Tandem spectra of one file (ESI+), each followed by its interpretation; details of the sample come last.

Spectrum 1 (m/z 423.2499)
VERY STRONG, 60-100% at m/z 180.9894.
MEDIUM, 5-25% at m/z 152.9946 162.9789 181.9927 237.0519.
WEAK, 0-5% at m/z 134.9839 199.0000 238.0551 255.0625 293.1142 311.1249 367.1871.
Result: [M+H]+ of C20H39O7P, probably dibutyl 2-dibutoxyphosphorylbutanedioate, CCCCOC(=O)CC(C(=O)OCCCC)P(=O)(OCCCC)OCCCC. Retention 5.5 min.
Peak formulas, by exact mass: 237.0519: C8H14O6P+ (C12H26O lost); 199.0000: C4H8O7P+; 180.9894: C4H6O6P+; 162.9789: C4H4O5P+; 152.9946: C3H6O5P+
Candidates for C20H39O7P [M+H]+, with the chance of each: dibutyl 2-dibutoxyphosphorylbutanedioate, CCCCOC(=O)CC(C(=O)OCCCC)P(=O)(OCCCC)OCCCC: 0.75; other: 0.25

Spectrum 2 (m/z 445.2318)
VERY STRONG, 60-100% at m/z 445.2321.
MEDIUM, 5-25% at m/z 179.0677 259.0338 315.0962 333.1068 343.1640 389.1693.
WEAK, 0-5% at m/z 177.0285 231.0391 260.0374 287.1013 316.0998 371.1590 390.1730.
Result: Tentatively dibutyl 2-dibutoxyphosphorylbutanedioate, CCCCOC(=O)CC(C(=O)OCCCC)P(=O)(OCCCC)OCCCC (C20H39O7P, [M+Na]+). Likely class: Organic phosphonic acids and derivatives. Retention 5.5 min.
Peak formulas, by exact mass: 445.2321: precursor; 389.1693: C16H31NaO7P+ (C4H8 lost); 371.1590: C16H29NaO6P+ (C4H10O lost); 343.1640: C15H29NaO5P+ (C5H10O2 lost); 333.1068: C12H23NaO7P+ (C8H16 lost); 315.0962: C12H21NaO6P+ (C8H18O lost); 287.1013: C11H21NaO5P+ (C9H18O2 lost); 259.0338: C8H13NaO6P+ (C12H26O lost); 231.0391: C7H13NaO5P+; 179.0677: C8H12NaO3+; 177.0285: C4H11NaO4P+
Candidates for C20H39O7P [M+Na]+, with the chance of each: dibutyl 2-dibutoxyphosphorylbutanedioate, CCCCOC(=O)CC(C(=O)OCCCC)P(=O)(OCCCC)OCCCC: 0.53; CC(C)COC(=O)CC(C(=O)OCC(C)C)P(=O)(OCC(C)C)OCC(C)C (in silico): 0.06; other: 0.41

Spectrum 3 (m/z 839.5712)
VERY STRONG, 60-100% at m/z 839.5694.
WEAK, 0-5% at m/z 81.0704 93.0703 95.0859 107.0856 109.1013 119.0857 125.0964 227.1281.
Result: Tentative composition C41H84NaO15+. This ion alone may not settle the call. Retention 5.5 min.
Peak formulas, by exact mass: 839.5694: precursor; 227.1281: C12H19O4+; 119.0857: C9H11+; 109.1013: C8H13+; 107.0856: C8H11+; 95.0859: C7H11+; 93.0703: C7H9+; 81.0704: C6H9+

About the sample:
Source given for the study: drinking fountain
MS platform: Q Exactive
Preparation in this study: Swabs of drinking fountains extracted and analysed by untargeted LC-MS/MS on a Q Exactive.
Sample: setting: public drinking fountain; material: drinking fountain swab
Project: Wide MS Course Human Habitat Group 5
